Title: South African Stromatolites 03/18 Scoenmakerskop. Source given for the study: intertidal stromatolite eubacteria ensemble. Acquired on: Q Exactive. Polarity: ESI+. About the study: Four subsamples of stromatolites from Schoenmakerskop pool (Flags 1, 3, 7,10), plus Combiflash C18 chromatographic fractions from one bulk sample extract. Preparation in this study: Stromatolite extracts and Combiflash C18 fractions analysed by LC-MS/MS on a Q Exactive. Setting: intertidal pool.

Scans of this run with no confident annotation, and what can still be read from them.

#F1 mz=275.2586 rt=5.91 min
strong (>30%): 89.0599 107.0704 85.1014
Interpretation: Assigned ions: 107.0704 C4H11O3+, 85.1014 C6H13+. Likely 2-(2-dodecoxyethoxy)ethanol, CCCCCCCCCCCCOCCOCCO or a close isomer (C16H34O3, [M+H]+). Class: Organooxygen compounds. (p = 0.76).
Possible structures for C16H34O3 [M+H]+ (probability): 2-(2-dodecoxyethoxy)ethanol, CCCCCCCCCCCCOCCOCCO: 0.76 | not listed: 0.24

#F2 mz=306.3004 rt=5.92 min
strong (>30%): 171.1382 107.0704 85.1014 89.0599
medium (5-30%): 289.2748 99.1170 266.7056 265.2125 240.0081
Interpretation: Mass differences fit NH3 to 289.2748. Fragment formulas: 107.0704 C4H11O3+, 85.1014 C6H13+. Likely formula C17H36O3 ([M+NH4]+, ion C17H40NO3+). Class: Organooxygen compounds. (p = 0.89).
Possible structures for C17H36O3 [M+NH4]+ (probability): 2-(2-tridecoxyethoxy)ethanol, CCCCCCCCCCCCCOCCOCCO: 0.16 | 2-[2-(11-methyldodecoxy)ethoxy]ethanol, CC(C)CCCCCCCCCCOCCOCCO: 0.08 | CCC(C)CCCCCCCCCOCCOCCO (in silico): 0.03 | not listed: 0.73

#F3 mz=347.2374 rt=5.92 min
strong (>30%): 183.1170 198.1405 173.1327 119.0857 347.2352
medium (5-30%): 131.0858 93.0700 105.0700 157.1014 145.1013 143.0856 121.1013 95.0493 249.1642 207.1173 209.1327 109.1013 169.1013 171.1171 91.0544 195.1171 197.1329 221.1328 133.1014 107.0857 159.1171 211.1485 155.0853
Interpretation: Tentative composition C25H31O+. (p = 0.59)

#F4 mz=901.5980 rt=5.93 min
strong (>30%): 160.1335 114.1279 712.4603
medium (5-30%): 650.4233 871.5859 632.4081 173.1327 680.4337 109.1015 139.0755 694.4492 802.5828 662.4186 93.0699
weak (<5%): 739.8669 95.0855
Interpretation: Mass differences fit CH2O to 871.5859. Fragments with one fitting formula: 173.1327 C13H17+, 160.1335 C8H18NO2+, 114.1279 C7H16N+, 109.1015 C8H13+, 93.0699 C7H9+.

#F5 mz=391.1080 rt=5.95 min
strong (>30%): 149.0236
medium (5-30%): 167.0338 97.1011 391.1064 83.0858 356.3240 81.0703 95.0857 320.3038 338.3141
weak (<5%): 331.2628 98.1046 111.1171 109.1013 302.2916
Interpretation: Fragments with one fitting formula: 97.1011 C7H13+, 95.0857 C7H11+, 83.0858 C6H11+, 81.0703 C6H9+. Ranked ion formulas (unconfirmed): C17H19N4O5S+ (71% of fragment height); C25H15N2O3+ (64% of fragment height).

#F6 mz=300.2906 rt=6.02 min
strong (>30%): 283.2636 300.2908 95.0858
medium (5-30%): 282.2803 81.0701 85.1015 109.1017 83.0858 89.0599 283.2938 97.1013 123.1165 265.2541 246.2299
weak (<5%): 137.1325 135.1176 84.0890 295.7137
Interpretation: Mass differences fit NH3 to 283.2636, H2O to 282.2803. Main product ions: 283.2636 C18H35O2+, 282.2803 C18H36NO+, 95.0858 C7H11+, 81.0701 C6H9+. Likely Palmitoylethanolamide, CCCCCCCCCCCCCCCC(=O)NCCO or a close isomer (C18H37NO2, [M+H]+). Class: Organonitrogen compounds. (p = 0.75).
Possible structures for C18H37NO2 [M+H]+ (probability): Palmitoylethanolamide, CCCCCCCCCCCCCCCC(=O)NCCO: 0.75 | 2-aminoethyl hexadecanoate, CCCCCCCCCCCCCCCC(=O)OCCN: 0.04 | not listed: 0.21

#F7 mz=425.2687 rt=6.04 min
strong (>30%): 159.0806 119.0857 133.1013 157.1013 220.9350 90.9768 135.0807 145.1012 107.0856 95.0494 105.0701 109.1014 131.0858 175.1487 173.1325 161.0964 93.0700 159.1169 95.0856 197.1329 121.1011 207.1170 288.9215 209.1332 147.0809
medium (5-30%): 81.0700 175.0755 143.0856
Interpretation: Fragments: 159.0806 C11H11O+, 157.1013 C12H13+, 133.1013 C10H13+, 119.0857 C9H11+. Likely formula C27H36O4 ([M+H]+, ion C27H37O4+). (p = 0.73)

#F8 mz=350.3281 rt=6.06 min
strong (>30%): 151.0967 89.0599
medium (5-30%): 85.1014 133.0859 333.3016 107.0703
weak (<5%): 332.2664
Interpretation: Mass differences fit NH3 to 333.3016. Fragments: 151.0967 C6H15O4+, 85.1014 C6H13+. Tentatively 2-[2-(2-tridecoxyethoxy)ethoxy]ethanol, CCCCCCCCCCCCCOCCOCCOCCO or a related isomer (C19H40O4, [M+NH4]+). Class: Organooxygen compounds. (p = 0.52).
Possible structures for C19H40O4 [M+NH4]+ (probability): 2-[2-(2-tridecoxyethoxy)ethoxy]ethanol, CCCCCCCCCCCCCOCCOCCOCCO: 0.31 | 2-[2-(2-tridecan-2-yloxyethoxy)ethoxy]ethanol, CCCCCCCCCCCC(C)OCCOCCOCCO: 0.09 | not listed: 0.60

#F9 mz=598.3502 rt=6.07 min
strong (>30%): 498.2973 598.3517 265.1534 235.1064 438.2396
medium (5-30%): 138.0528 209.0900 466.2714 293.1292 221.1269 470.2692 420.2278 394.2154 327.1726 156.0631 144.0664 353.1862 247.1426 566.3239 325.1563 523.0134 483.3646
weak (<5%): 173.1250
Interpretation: Fragments with one fitting formula: 144.0664 C6H10NO3+. Ranked ion formulas (unconfirmed): C33H48N3O7+ (93% of fragment height).

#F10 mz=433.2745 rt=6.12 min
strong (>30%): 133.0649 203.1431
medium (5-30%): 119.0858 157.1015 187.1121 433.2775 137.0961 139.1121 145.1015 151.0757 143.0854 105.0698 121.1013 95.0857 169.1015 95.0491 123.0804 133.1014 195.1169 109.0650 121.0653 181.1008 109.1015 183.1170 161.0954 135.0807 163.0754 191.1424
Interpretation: Peaks explained: 203.1431 C14H19O+, 133.0649 C9H9O+, 119.0858 C9H11+. Likely formula C29H36O3 ([M+H]+, ion C29H37O3+). (p = 0.78)

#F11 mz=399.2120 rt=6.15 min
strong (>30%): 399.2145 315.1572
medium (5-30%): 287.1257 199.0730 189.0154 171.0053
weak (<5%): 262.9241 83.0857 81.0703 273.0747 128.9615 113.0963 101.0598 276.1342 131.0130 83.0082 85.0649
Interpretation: Fragments with one fitting formula: 113.0963 C7H13O+, 101.0598 C5H9O2+, 85.0649 C5H9O+, 83.0857 C6H11+, 81.0703 C6H9+.

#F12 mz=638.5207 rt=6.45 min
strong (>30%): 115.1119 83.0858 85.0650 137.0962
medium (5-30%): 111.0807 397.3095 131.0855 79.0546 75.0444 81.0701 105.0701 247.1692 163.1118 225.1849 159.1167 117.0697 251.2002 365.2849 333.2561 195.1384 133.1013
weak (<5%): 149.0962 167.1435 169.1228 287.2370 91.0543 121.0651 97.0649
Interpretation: Assigned ions: 115.1119 C7H15O+, 83.0858 C6H11+. Tentative composition C34H72NO9+. (p = 0.70)

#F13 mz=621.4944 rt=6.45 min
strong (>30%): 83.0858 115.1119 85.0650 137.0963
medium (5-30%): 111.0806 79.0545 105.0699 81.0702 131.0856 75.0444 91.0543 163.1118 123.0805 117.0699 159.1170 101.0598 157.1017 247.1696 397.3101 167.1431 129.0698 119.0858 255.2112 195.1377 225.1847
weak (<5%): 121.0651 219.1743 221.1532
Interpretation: Fragments: 137.0963 C9H13O+, 115.1119 C7H15O+, 111.0806 C7H11O+, 85.0650 C5H9O+, 83.0858 C6H11+, 79.0545 C6H7+. Tentative composition C34H69O9+. (p = 0.51).
Possible structures for C34H68O9 [M+H]+ (probability): 4,6,8,10,12,14,16,18,20-nonamethoxypentacos-1-ene, C=CCC(CC(CC(CC(CC(CC(CC(CC(CC(CCCCC)OC)OC)OC)OC)OC)OC)OC)OC)OC: 0.13 | not listed: 0.87

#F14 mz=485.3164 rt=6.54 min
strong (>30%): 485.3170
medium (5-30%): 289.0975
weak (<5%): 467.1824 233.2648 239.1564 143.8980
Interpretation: Ranked ion formulas (unconfirmed): C23H51O6P2+ (61% of fragment height).

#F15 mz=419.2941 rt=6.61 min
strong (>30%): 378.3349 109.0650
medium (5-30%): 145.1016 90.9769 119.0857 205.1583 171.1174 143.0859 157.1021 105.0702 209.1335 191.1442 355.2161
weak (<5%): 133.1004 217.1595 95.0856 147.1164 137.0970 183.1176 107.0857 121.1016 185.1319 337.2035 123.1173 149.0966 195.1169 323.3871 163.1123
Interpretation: Fragments with one fitting formula: 171.1174 C13H15+, 145.1016 C11H13+, 143.0859 C11H11+, 119.0857 C9H11+, 109.0650 C7H9O+.

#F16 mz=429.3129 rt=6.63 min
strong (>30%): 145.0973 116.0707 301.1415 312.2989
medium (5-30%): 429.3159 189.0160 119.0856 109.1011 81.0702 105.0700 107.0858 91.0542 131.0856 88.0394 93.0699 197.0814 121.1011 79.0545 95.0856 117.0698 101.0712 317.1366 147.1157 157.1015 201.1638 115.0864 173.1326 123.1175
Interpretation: Main product ions: 145.0973 C6H13N2O2+, 116.0707 C5H10NO2+. Tentative composition C26H41N2O3+. (p = 0.53)

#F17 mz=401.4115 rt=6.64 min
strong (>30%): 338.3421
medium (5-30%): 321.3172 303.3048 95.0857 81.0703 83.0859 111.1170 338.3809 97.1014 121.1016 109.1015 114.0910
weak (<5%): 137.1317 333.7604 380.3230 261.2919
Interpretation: Fragment formulas: 338.3421 C22H44NO+, 95.0857 C7H11+. Tentative composition C24H53N2O2+. (p = 0.51)

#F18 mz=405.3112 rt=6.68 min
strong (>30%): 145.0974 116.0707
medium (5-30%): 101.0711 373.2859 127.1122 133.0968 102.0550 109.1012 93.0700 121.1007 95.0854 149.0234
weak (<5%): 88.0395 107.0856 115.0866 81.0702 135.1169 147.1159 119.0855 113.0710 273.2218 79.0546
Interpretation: Fragments: 145.0974 C6H13N2O2+, 116.0707 C5H10NO2+, 101.0711 C4H9N2O+. Tentative composition C24H41N2O3+. (p = 0.70)

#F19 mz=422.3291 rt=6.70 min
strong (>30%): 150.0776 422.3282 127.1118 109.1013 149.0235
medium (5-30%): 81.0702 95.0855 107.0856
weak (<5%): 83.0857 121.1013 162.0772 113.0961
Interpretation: Fragments with one fitting formula: 150.0776 C6H8N5+, 127.1118 C8H15O+, 109.1013 C8H13+, 95.0855 C7H11+, 81.0702 C6H9+.
